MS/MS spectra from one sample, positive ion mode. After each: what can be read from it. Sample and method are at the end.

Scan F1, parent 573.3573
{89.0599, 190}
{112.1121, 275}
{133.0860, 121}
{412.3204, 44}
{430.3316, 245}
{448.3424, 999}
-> Low-mass fragments fit 133.0860 C6H13O3+, 112.1121 C7H14N+, 89.0599 C4H9O2+. Often a marker: 89.0599 (polyethylene glycol unit); isomers are possible. Formula candidates: C29H53N2O7S+, score 0.14. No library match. RT 622 s.

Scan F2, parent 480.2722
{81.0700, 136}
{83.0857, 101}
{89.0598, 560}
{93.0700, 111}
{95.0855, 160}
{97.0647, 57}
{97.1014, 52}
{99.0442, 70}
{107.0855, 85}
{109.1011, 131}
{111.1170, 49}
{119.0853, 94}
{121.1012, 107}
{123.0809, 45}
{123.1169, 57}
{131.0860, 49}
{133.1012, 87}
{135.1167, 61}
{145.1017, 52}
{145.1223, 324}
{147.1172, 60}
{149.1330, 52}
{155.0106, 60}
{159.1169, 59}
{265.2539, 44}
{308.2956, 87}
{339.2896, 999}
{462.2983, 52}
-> Best ion formula, uncertain: C24H43KNO6+. Another ion of the same compound would help confirm this. Confidence 0.59. RT 625 s.
Annotated peaks: 339.2896 C21H39O3+ | 308.2956 C20H38NO+ | 159.1169 C12H15+ | 155.0106 C5H8KO3+ | 149.1330 C11H17+ | 147.1172 C11H15+ | 145.1223 C8H17O2+ | 145.1017 C11H13+ | 135.1167 C10H15+ | 133.1012 C10H13+ | 131.0860 C10H11+ | 123.1169 C9H15+ | 123.0809 C8H11O+ | 121.1012 C9H13+ | 119.0853 C9H11+ | 111.1170 C8H15+ | 109.1011 C8H13+ | 107.0855 C8H11+ | 99.0442 C5H7O2+ | 97.1014 C7H13+ | 97.0647 C6H9O+ | 95.0855 C7H11+ | 93.0700 C7H9+ | 83.0857 C6H11+ | 81.0700 C6H9+

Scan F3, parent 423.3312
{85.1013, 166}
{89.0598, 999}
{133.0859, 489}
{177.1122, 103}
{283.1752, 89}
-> Tentatively CCCCCCCCCCOCCOCCOCCOCCOCCOCCO or a related isomer (C22H46O7, [M+H]+). Confidence 0.63. RT 626 s.
Structure candidates for C22H46O7 [M+H]+, most likely first: 63% CCCCCCCCCCOCCOCCOCCOCCOCCOCCO | 5% CCCCCC(CCC)COCCOCCOCCOCCOCCOCCO | 32% none of these
Annotated peaks: 283.1752 C12H27O7+ | 177.1122 C8H17O4+ | 133.0859 C6H13O3+ | 89.0598 C4H9O2+ | 85.1013 C6H13+

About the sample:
Source given for the study: environmental samples
Acquired on: Q Exactive
Study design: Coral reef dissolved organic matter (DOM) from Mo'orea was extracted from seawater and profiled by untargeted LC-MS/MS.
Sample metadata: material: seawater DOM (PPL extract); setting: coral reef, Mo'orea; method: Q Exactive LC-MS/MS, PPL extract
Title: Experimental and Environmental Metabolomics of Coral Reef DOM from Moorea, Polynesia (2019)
